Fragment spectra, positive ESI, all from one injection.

{"id": "F1", "precursor_charge": "1+", "pepmass": 345.1701, "peak_list": [[345.1701, 100, "precursor"], [176.0740, 80], [128.0708, 52], [194.0847, 51], [327.1591, 45, "C20H23O4+ loss of H2O"], [285.1488, 44, "C18H21O3+ loss of C2H4O2"], [299.1645, 44, "C19H23O3+ loss of CH2O2"], [110.0606, 34], [61.0116, 30], [239.1441, 26, "C17H19O+"], [239.1080, 25, "C16H15O2+"], [328.1943, 25], [327.1226, 25], [299.1283, 24, "C18H19O4+ loss of C2H6O"], [281.1530, 24], [119.0857, 24, "C9H11+"], [285.1136, 24, "C17H17O4+ loss of C3H8O"], [95.0863, 24, "C7H11+"], [159.0473, 24], [225.1280, 24, "C16H17O+"], [81.0705, 23, "C6H9+"], [121.1014, 23], [107.0860, 22, "C8H11+"], [83.0500, 22, "C5H7O+"], [211.1127, 22, "C15H15O+"], [197.1325, 22, "C15H17+"], [243.1375, 22], [157.1017, 22, "C12H13+"], [253.1244, 21], [135.0805, 21, "C9H11O+"], [197.0969, 21, "C14H13O+"], [109.0653, 21, "C7H9O+"], [183.1167, 21, "C14H15+"], [257.1173, 20, "C16H17O3+ loss of C4H8O2"], [257.1529, 20], [271.1682, 20]]}
Call: The ion is C20H25O5+. Retention 438 s.

{"id": "F2", "precursor_charge": "1+", "pepmass": 365.1601, "peak_list": [[365.1606, 100, "precursor"], [347.1494, 75, "C19H23O6+ loss of H2O"], [287.1281, 72, "C17H19O4+ loss of C2H6O3"], [259.1326, 51], [227.1068, 50, "C15H15O2+"], [245.1163, 49], [305.1392, 49, "C17H21O5+ loss of C2H4O2"], [241.1224, 49, "C16H17O2+"], [301.1445, 48, "C18H21O4+ loss of CH2O2 + H2O"], [319.1547, 46, "C18H23O5+ loss of CH2O2"], [199.1119, 43, "C14H15O+"], [157.1009, 42, "C12H13+"], [119.0858, 40, "C9H11+"], [173.0962, 39, "C12H13O+"], [213.1273, 39, "C15H17O+"], [273.1126, 39, "C16H17O4+ loss of C3H8O3"], [231.1375, 38], [107.0861, 38, "C8H11+"], [171.1168, 37, "C13H15+"], [185.0964, 36, "C13H13O+"], [333.1353, 35, "C18H21O6+ loss of CH4O"], [83.0500, 34, "C5H7O+"], [203.1072, 34, "C13H15O2+"], [189.0912, 34, "C12H13O2+"], [213.0915, 34, "C14H13O2+"], [217.1218, 34], [315.1255, 32], [269.1168, 31], [161.0963, 31, "C11H13O+"], [243.1383, 30, "C16H19O2+"], [81.0706, 30, "C6H9+"], [201.0914, 30, "C13H13O2+"], [197.1327, 30, "C15H17+"], [123.0810, 29], [201.1283, 29, "C14H17O+"], [215.1073, 28, "C14H15O2+"]]}
Call: Likely formula C19H24O7 ([M+H]+, ion C19H25O7+). Retention 420 s.

{"id": "F3", "precursor_charge": "1+", "pepmass": 303.1593, "peak_list": [[303.1600, 100, "precursor"], [243.1376, 46], [257.1538, 44, "C17H21O2+ loss of CH2O2"], [285.1488, 39, "C18H21O3+ loss of H2O"], [229.1224, 32, "C15H17O2+ loss of C3H6O2"], [215.1068, 32, "C14H15O2+ loss of C4H8O2"], [243.1010, 30], [171.1169, 28, "C13H15+"], [183.1168, 26, "C14H15+"], [197.0963, 26, "C14H13O+"], [157.1014, 25, "C12H13+"], [197.1329, 25, "C15H17+"], [169.1009, 25, "C13H13+"], [173.0963, 24, "C12H13O+"], [119.0859, 24, "C9H11+"], [187.1117, 23, "C13H15O+"], [143.0856, 22, "C11H11+"], [199.1123, 22, "C14H15O+"], [145.1013, 21, "C11H13+"], [257.1180, 21, "C16H17O3+ loss of C2H6O"], [201.0910, 21, "C13H13O2+"], [159.1169, 21, "C12H15+"], [215.1426, 20], [107.0862, 20, "C8H11+"], [225.0919, 20, "C15H13O2+ loss of C3H10O2"], [81.0706, 19, "C6H9+"], [225.1283, 19, "C16H17O+ loss of C2H6O3"], [109.0653, 19, "C7H9O+"], [95.0861, 18, "C7H11+"], [201.1275, 18, "C14H17O+"], [211.1122, 17, "C15H15O+ loss of C3H8O3"], [83.0499, 17, "C5H7O+"], [229.0851, 17], [93.0706, 17, "C7H9+"], [159.0801, 17, "C11H11O+"], [121.1013, 16]]}
Call: The ion is C18H23O4+. Retention 437 s.

{"id": "F4", "precursor_charge": "1+", "pepmass": 442.3378, "peak_list": [[59.0501, 100, "C3H7O+"], [117.0913, 35, "C6H13O2+"], [175.1331, 13, "C9H19O3+"], [410.2268, 9], [57.0344, 6, "C3H5O+"], [407.1701, 3], [425.3120, 3], [83.0499, 3], [105.0705, 3], [119.0858, 3], [233.1743, 3], [107.0861, 3], [95.0499, 3], [135.0808, 3], [133.1019, 3], [173.0969, 3], [147.0809, 2], [97.0655, 2], [115.0759, 2], [245.1178, 2], [93.0707, 2], [425.1899, 2], [123.0809, 2], [99.0813, 2], [109.0655, 2], [121.0653, 2], [151.0760, 2], [157.1018, 2], [121.1017, 2], [125.0601, 2], [409.2357, 2], [375.1448, 2], [393.1559, 2], [137.0602, 2], [175.0760, 2], [161.0966, 2]]}
Call: Tentatively PPG (7), CC(O)COC(C)COC(C)COC(C)COC(C)COC(C)COC(C)CO (C21H44O8, [M+NH4]+). Retention 417 s.
Possible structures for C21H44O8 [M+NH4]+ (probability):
- PPG (7), CC(O)COC(C)COC(C)COC(C)COC(C)COC(C)COC(C)CO 0.68
- CC(O)COCC(C)OCC(C)OCC(C)OCC(C)OCC(C)OCC(C)O 0.05
- none of these 0.27

{"id": "F5", "precursor_charge": "1+", "pepmass": 447.2021, "peak_list": [[105.0704, 100, "C8H9+"], [109.0650, 95, "C7H9O+"], [107.0861, 94, "C8H11+"], [135.0806, 91, "C9H11O+"], [119.0856, 91, "C9H11+"], [123.0807, 91], [81.0706, 87, "C6H9+"], [121.0653, 87, "C8H9O+"], [69.0342, 84, "C4H5O+"], [341.1382, 82, "C20H21O5+"], [175.0754, 80, "C11H11O2+"], [93.0705, 77, "C7H9+"], [161.0962, 77, "C11H13O+"], [415.1401, 72], [189.0907, 72, "C12H13O2+"], [159.1165, 72, "C12H15+"], [313.1426, 71], [133.1011, 70], [253.1227, 70, "C17H17O2+"], [95.0495, 69, "C6H7O+"], [111.0445, 67, "C6H7O2+"], [149.0599, 67, "C9H9O2+"], [191.1063, 67, "C12H15O2+"], [355.1547, 66, "C21H23O5+ loss of C3H8O3"], [121.1016, 66], [125.0598, 66, "C7H9O2+"], [213.0914, 65, "C14H13O2+"], [327.1588, 65], [177.0914, 65, "C11H13O2+"], [229.1226, 64, "C15H17O2+"], [85.0655, 64, "C5H9O+"], [147.0801, 64, "C10H11O+"], [145.1018, 62, "C11H13+"], [79.0550, 61, "C6H7+"], [231.1012, 61], [135.0441, 60, "C8H7O2+"]]}
Call: Likely formula C24H30O8 ([M+H]+, ion C24H31O8+). Retention 423 s.

{"id": "F6", "pepmass": 317.1389, "peak_list": [[285.1234, 100], [317.1412, 90, "precursor"], [271.1335, 53, "C17H19O3+ loss of CH2O2"], [229.1223, 46, "C15H17O2+ loss of C3H4O3"], [257.1159, 45], [271.1696, 41], [183.1165, 40, "C14H15+"], [299.1650, 40], [169.1012, 36, "C13H13+"], [211.1120, 35, "C15H15O+"], [243.1129, 35], [243.1387, 35, "C16H19O2+ loss of C2H2O3"], [197.0963, 34, "C14H13O+"], [257.1533, 32], [157.1011, 31, "C12H13+"], [159.1168, 30, "C12H15+"], [225.1280, 29, "C16H17O+ loss of C2H4O4"], [215.1055, 29], [171.1166, 28, "C13H15+"], [107.0860, 28, "C8H11+"], [197.1329, 27, "C15H17+"], [105.0703, 27, "C8H9+"], [83.0499, 26, "C5H7O+"], [302.0420, 26], [187.1113, 26], [119.0856, 25, "C9H11+"], [159.0803, 25, "C11H11O+"], [299.1282, 25, "C18H19O4+ loss of H2O"], [133.1015, 24], [201.0911, 24, "C13H13O2+"], [109.0653, 24, "C7H9O+"], [213.1274, 24, "C15H17O+"], [239.1081, 23, "C16H15O2+ loss of C2H6O3"], [95.0496, 23, "C6H7O+"], [93.0705, 23, "C7H9+"], [135.0807, 22, "C9H11O+"]]}
Call: The ion is C18H21O5+. Retention 416 s.

{"id": "F7", "precursor_charge": "1+", "pepmass": 333.1698, "peak_list": [[301.1179, 100], [333.1712, 34, "precursor"], [315.1592, 24, "C19H23O4+ loss of H2O"], [273.1189, 22], [287.1640, 19], [227.1071, 16, "C15H15O2+"], [157.1015, 14, "C12H13+"], [245.1167, 13], [241.1228, 13, "C16H17O2+ loss of C3H8O3"], [213.0914, 13, "C14H13O2+"], [255.1387, 13, "C17H19O2+ loss of C2H6O3"], [199.1122, 12, "C14H15O+"], [287.1282, 12, "C17H19O4+ loss of C2H6O"], [185.0963, 12, "C13H13O+"], [83.0499, 11, "C5H7O+"], [269.1545, 11, "C18H21O2+ loss of CH2O2 + H2O"], [273.1500, 11, "C17H21O3+ loss of C2H4O2"], [159.0803, 11, "C11H11O+"], [227.1430, 11, "C16H19O+"], [173.0960, 11, "C12H13O+"], [302.1204, 10], [216.1017, 10], [213.1270, 10], [315.1233, 10], [171.1167, 10, "C13H15+"], [145.1013, 10, "C11H13+"], [255.1016, 9, "C16H15O3+ loss of C3H10O2"], [143.0856, 9, "C11H11+"], [245.1540, 9, "C16H21O2+ loss of C3H4O3"], [203.1065, 9, "C13H15O2+"], [119.0858, 9, "C9H11+"], [106.0868, 8], [175.0747, 8], [185.1320, 8], [159.1166, 8, "C12H15+"], [217.1227, 8, "C14H17O2+"]]}
Call: The ion is C19H25O5+. Retention 411 s.

{"id": "F8", "pepmass": 377.1962, "peak_list": [[331.1541, 100, "C19H23O5+ loss of C2H6O"], [317.1393, 99, "C18H21O5+ loss of C3H8O"], [359.1491, 93], [299.1281, 89, "C18H19O4+ loss of C3H10O2"], [359.1866, 84, "C21H27O5+ loss of H2O"], [271.1333, 82, "C17H19O3+"], [377.1974, 78, "precursor"], [253.1226, 78], [95.0498, 77, "C6H7O+"], [257.1174, 74, "C16H17O3+"], [229.1219, 73], [107.0860, 71, "C8H11+"], [211.1125, 71, "C15H15O+"], [119.0858, 71, "C9H11+"], [313.1430, 68], [285.1163, 68], [189.0914, 65, "C12H13O2+"], [93.0703, 60, "C7H9+"], [215.1064, 60, "C14H15O2+"], [123.0806, 59], [121.0650, 58, "C8H9O+"], [299.1647, 58, "C19H23O3+ loss of C2H6O3"], [157.1015, 57, "C12H13+"], [289.1436, 57, "C17H21O4+ loss of C4H8O2"], [285.1447, 57], [345.1345, 56], [239.1069, 56], [225.1276, 56, "C16H17O+"], [145.1009, 55, "C11H13+"], [183.1170, 54, "C14H15+"], [81.0705, 54, "C6H9+"], [173.0958, 54, "C12H13O+"], [243.1014, 53, "C15H15O3+"], [243.1383, 53, "C16H19O2+"], [203.1071, 53, "C13H15O2+"], [161.0965, 52, "C11H13O+"]]}
Call: Likely formula C21H28O6 ([M+H]+, ion C21H29O6+). Retention 432 s.

{"id": "F9", "precursor_charge": "1+", "pepmass": 361.1649, "peak_list": [[361.1652, 100, "precursor"], [315.1588, 51], [343.1544, 46, "C20H23O5+ loss of H2O"], [301.1443, 43, "C18H21O4+ loss of C2H4O2"], [255.1380, 41, "C17H19O2+"], [241.1223, 38, "C16H17O2+"], [283.1326, 36], [227.1068, 34, "C15H15O2+"], [297.1490, 28, "C19H21O3+ loss of CH2O2 + H2O"], [269.1174, 27, "C17H17O3+ loss of C3H8O3"], [157.1015, 26, "C12H13+"], [81.0706, 26, "C6H9+"], [107.0862, 26, "C8H11+"], [269.1533, 26], [199.1117, 26, "C14H15O+"], [95.0862, 25, "C7H11+"], [159.1171, 24, "C12H15+"], [95.0497, 24, "C6H7O+"], [171.1168, 24, "C13H15+"], [173.0957, 23, "C12H13O+"], [213.1273, 23, "C15H17O+"], [119.0858, 23, "C9H11+"], [227.1416, 23], [120.0579, 22, "C8H8O+•"], [91.0546, 22, "C7H7+"], [135.0804, 22, "C9H11O+"], [109.0651, 22, "C7H9O+"], [123.0807, 22], [183.1171, 22, "C14H15+"], [213.0916, 22, "C14H13O2+"], [187.1121, 22, "C13H15O+"], [93.0705, 22, "C7H9+"], [211.1121, 22, "C15H15O+"], [273.1482, 21], [105.0704, 21, "C8H9+"], [145.1008, 21, "C11H13+"]]}
Call: Likely formula C20H24O6 ([M+H]+, ion C20H25O6+). Retention 430 s.

{"id": "F10", "pepmass": 377.1963, "peak_list": [[299.1284, 100, "C18H19O4+ loss of C3H10O2"], [271.1333, 85, "C17H19O3+"], [257.1162, 78], [331.1542, 78, "C19H23O5+ loss of C2H6O"], [359.1496, 76], [317.1386, 71, "C18H21O5+ loss of C3H8O"], [109.0655, 65, "C7H9O+"], [377.1993, 65, "precursor"], [313.1432, 64], [345.1357, 61], [107.0859, 60, "C8H11+"], [93.0704, 58, "C7H9+"], [229.1226, 58, "C15H17O2+"], [157.1010, 57, "C12H13+"], [253.1235, 57], [171.1168, 55, "C13H15+"], [285.1488, 53, "C18H21O3+ loss of C3H8O3"], [239.1071, 52], [211.1120, 51, "C15H15O+"], [105.0703, 51, "C8H9+"], [83.0499, 50, "C5H7O+"], [145.1010, 50, "C11H13+"], [95.0499, 49, "C6H7O+"], [299.1651, 49, "C19H23O3+ loss of C2H6O3"], [359.1897, 48], [121.1014, 48], [243.1386, 48, "C16H19O2+"], [69.0707, 47, "C5H9+"], [133.1016, 47], [215.1066, 47, "C14H15O2+"], [225.1279, 46, "C16H17O+"], [183.1165, 46, "C14H15+"], [243.1026, 45, "C15H15O3+"], [289.1440, 45, "C17H21O4+ loss of C4H8O2"], [227.1069, 44, "C15H15O2+"], [173.0964, 43, "C12H13O+"]]}
Call: Likely formula C21H28O6 ([M+H]+, ion C21H29O6+). Retention 421 s.

{"id": "F11", "precursor_charge": "1+", "pepmass": 307.1541, "peak_list": [[307.1550, 100, "precursor"], [247.1326, 50], [289.1441, 50, "C17H21O4+ loss of H2O"], [261.1487, 48, "C16H21O3+ loss of CH2O2"], [187.1117, 46, "C13H15O+"], [229.1216, 42], [173.0964, 38, "C12H13O+"], [201.0912, 36, "C13H13O2+"], [159.1172, 35, "C12H15+"], [215.1070, 35, "C14H15O2+ loss of C3H8O3"], [201.1274, 34, "C14H17O+"], [145.1011, 33, "C11H13+"], [107.0860, 33, "C8H11+"], [133.1013, 32], [247.0936, 31], [243.1380, 30, "C16H19O2+ loss of CH2O2 + H2O"], [187.0754, 30, "C12H11O2+"], [159.0806, 30, "C11H11O+"], [119.0859, 29, "C9H11+"], [173.1326, 27, "C13H17+"], [229.0861, 26, "C14H13O3+ loss of C3H10O2"], [105.0704, 26, "C8H9+"], [177.0914, 25, "C11H13O2+"], [289.1797, 25], [135.0804, 25, "C9H11O+"], [121.1012, 24], [131.0858, 24, "C10H11+"], [233.1157, 24], [109.0653, 24, "C7H9O+"], [191.1070, 23, "C12H15O2+"], [205.1224, 23, "C13H17O2+"], [275.1264, 23], [69.0708, 23, "C5H9+"], [157.1014, 22, "C12H13+"], [271.1326, 22], [161.0963, 21, "C11H13O+"]]}
Call: Likely formula C17H22O5 ([M+H]+, ion C17H23O5+). Retention 434 s.

{"id": "F12", "pepmass": 359.1489, "peak_list": [[359.1494, 100, "precursor"], [229.1819, 75], [299.1281, 57, "C18H19O4+ loss of C2H4O2"], [341.1776, 55], [81.0706, 53, "C6H9+"], [107.0860, 51, "C8H11+"], [225.1273, 49, "C16H17O+"], [93.0705, 48, "C7H9+"], [313.1435, 48, "C19H21O4+ loss of CH2O2"], [211.1117, 47, "C15H15O+"], [214.1585, 47], [299.1639, 46], [135.0807, 45, "C9H11O+"], [123.0807, 45], [157.1011, 43, "C12H13+"], [119.0860, 43, "C9H11+"], [109.0651, 43, "C7H9O+"], [253.1227, 42, "C17H17O2+"], [239.1075, 41, "C16H15O2+"], [271.1327, 40], [133.1010, 38], [313.1800, 38], [95.0860, 37, "C7H11+"], [267.1385, 36, "C18H19O2+ loss of C2H4O4"], [83.0500, 35, "C5H7O+"], [95.0494, 35, "C6H7O+"], [227.1065, 35, "C15H15O2+"], [281.1172, 34, "C18H17O3+ loss of C2H6O3"], [111.0447, 34, "C6H7O2+"], [197.0967, 34, "C14H13O+"], [105.0702, 34, "C8H9+"], [121.0650, 33, "C8H9O+"], [285.1497, 32, "C18H21O3+ loss of C2H2O3"], [97.0658, 31, "C6H9O+"], [145.1013, 31, "C11H13+"], [183.1163, 31]]}
Call: The ion is C20H23O6+. Retention 428 s.

{"id": "F13", "precursor_charge": "1+", "pepmass": 323.1493, "peak_list": [[323.1503, 100, "precursor"], [305.1387, 69, "C17H21O5+ loss of H2O"], [245.1170, 64], [217.1223, 63, "C14H17O2+"], [203.1064, 62, "C13H15O2+"], [69.0708, 58, "C5H9+"], [277.1439, 53, "C16H21O4+ loss of CH2O2"], [189.0911, 49, "C12H13O2+"], [175.0754, 48, "C11H11O2+"], [119.0858, 48, "C9H11+"], [161.0960, 46, "C11H13O+"], [259.1329, 46, "C16H19O3+ loss of CH2O2 + H2O"], [175.1119, 45, "C12H15O+"], [157.1013, 44, "C12H13+"], [159.1171, 43, "C12H15+"], [109.0653, 43, "C7H9O+"], [107.0859, 42, "C8H11+"], [263.1261, 42], [291.1235, 39, "C16H19O5+ loss of CH4O"], [231.1011, 39], [217.0866, 38, "C13H13O3+"], [123.0807, 38], [235.1315, 38], [145.1010, 38, "C11H13+"], [292.1184, 38], [185.0960, 37, "C13H13O+"], [83.0499, 36, "C5H7O+"], [173.0961, 35, "C12H13O+"], [203.0702, 35, "C12H11O3+"], [133.1011, 35], [199.1114, 35, "C14H15O+"], [159.0806, 35, "C11H11O+"], [131.0856, 34, "C10H11+"], [231.1376, 34], [171.1167, 33, "C13H15+"], [121.1015, 32]]}
Call: Likely formula C17H22O6 ([M+H]+, ion C17H23O6+). Retention 414 s.

{"id": "F14", "precursor_charge": "1+", "pepmass": 411.1661, "peak_list": [[393.2740, 100], [333.1336, 58, "C18H21O6+ loss of C2H6O3"], [315.1232, 57, "C18H19O5+ loss of C2H8O4"], [245.1165, 52], [95.0498, 50, "C6H7O+"], [273.1127, 48, "C16H17O4+"], [109.0651, 47, "C7H9O+"], [301.1075, 47, "C17H17O5+"], [107.0859, 45, "C8H11+"], [203.1073, 45, "C13H15O2+"], [361.1259, 44], [255.1022, 41], [173.0950, 41], [93.0705, 39, "C7H9+"], [83.0500, 39, "C5H7O+"], [231.1008, 39], [109.1020, 39, "C8H13+"], [393.1477, 38], [149.0964, 38, "C10H13O+"], [271.1330, 38, "C17H19O3+"], [377.1595, 37], [217.0864, 36, "C13H13O3+"], [81.0706, 36, "C6H9+"], [99.0447, 36, "C5H7O2+"], [227.1072, 36, "C15H15O2+"], [287.1285, 35, "C17H19O4+"], [201.0918, 35, "C13H13O2+"], [213.0914, 35, "C14H13O2+"], [151.0758, 35, "C9H11O2+"], [185.0963, 34, "C13H13O+"], [259.0970, 34, "C15H15O4+"], [121.1016, 34], [135.0809, 34, "C9H11O+"], [241.1231, 34, "C16H17O2+"], [351.1455, 33, "C18H23O7+ loss of C2H4O2"], [213.1277, 32, "C15H17O+"]]}
Call: Likely formula C20H26O9 ([M+H]+, ion C20H27O9+). Retention 420 s.

{"id": "F15", "pepmass": 305.1386, "peak_list": [[305.1395, 100, "precursor"], [245.1164, 63], [199.1116, 49, "C14H15O+"], [185.0960, 47, "C13H13O+"], [259.1332, 47, "C16H19O3+ loss of CH2O2"], [227.1067, 46, "C15H15O2+ loss of C2H6O3"], [171.1168, 44, "C13H15+"], [287.1642, 44], [157.1012, 41, "C12H13+"], [287.1284, 39, "C17H19O4+ loss of H2O"], [259.1695, 38], [203.1066, 37, "C13H15O2+"], [245.1536, 36], [145.1012, 36, "C11H13+"], [217.1219, 33], [143.0856, 32, "C11H11+"], [185.1327, 31, "C14H17+"], [231.1376, 31], [159.1168, 30, "C12H15+"], [175.1116, 30, "C12H15O+"], [119.0856, 28, "C9H11+"], [213.1270, 28], [161.0961, 28, "C11H13O+"], [173.1322, 28, "C13H17+"], [231.1001, 27], [173.0965, 26, "C12H13O+"], [213.0918, 26, "C14H13O2+ loss of C3H8O3"], [131.0857, 26, "C10H11+"], [241.1229, 26, "C16H17O2+ loss of CH2O2 + H2O"], [107.0860, 26, "C8H11+"], [133.1013, 26], [83.0500, 25, "C5H7O+"], [273.1151, 25], [227.1429, 25, "C16H19O+ loss of CH2O4"], [109.0652, 24, "C7H9O+"], [159.0807, 24, "C11H11O+"]]}
Call: The ion is C17H21O5+. Retention 435 s.

{"id": "F16", "precursor_charge": "1+", "pepmass": 321.1700, "peak_list": [[126.0222, 100], [91.0549, 83, "C7H7+"], [321.1711, 82, "precursor"], [303.1596, 49, "C18H23O4+ loss of H2O"], [173.0963, 42, "C12H13O+"], [201.0908, 39, "C13H13O2+"], [215.1069, 38, "C14H15O2+"], [261.1110, 36], [187.1120, 35, "C13H15O+"], [243.1015, 34, "C15H15O3+ loss of C3H10O2"], [228.2322, 33], [243.1382, 32, "C16H19O2+ loss of C2H6O3"], [257.1545, 31, "C17H21O2+ loss of CH2O2 + H2O"], [275.1649, 30, "C17H23O3+ loss of CH2O2"], [261.1486, 30, "C16H21O3+ loss of C2H4O2"], [58.0661, 29], [229.1220, 29], [119.0859, 28, "C9H11+"], [145.1011, 25, "C11H13+"], [201.1273, 25, "C14H17O+"], [95.0862, 24, "C7H11+"], [171.1170, 24, "C13H15+"], [159.0806, 24, "C11H11O+"], [233.1166, 24], [159.1171, 24, "C12H15+"], [303.1236, 24], [81.0707, 23, "C6H9+"], [285.1487, 22, "C18H21O3+ loss of 2 H2O"], [105.0705, 22, "C8H9+"], [161.0963, 21, "C11H13O+"], [157.1015, 21, "C12H13+"], [135.0806, 21, "C9H11O+"], [133.1015, 20], [177.0913, 20, "C11H13O2+"], [121.1013, 20], [173.1330, 20, "C13H17+"]]}
Call: Likely formula C18H24O5 ([M+H]+, ion C18H25O5+). Retention 435 s.

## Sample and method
Listed for the study as a whole: Synechococcus, environmental samples
MS platform: Q Exactive
Material: marine DOM
Method: Neg mode, MS1
Data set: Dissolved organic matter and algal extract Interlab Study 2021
Tags: Marine water, Phytoplankton
Accession: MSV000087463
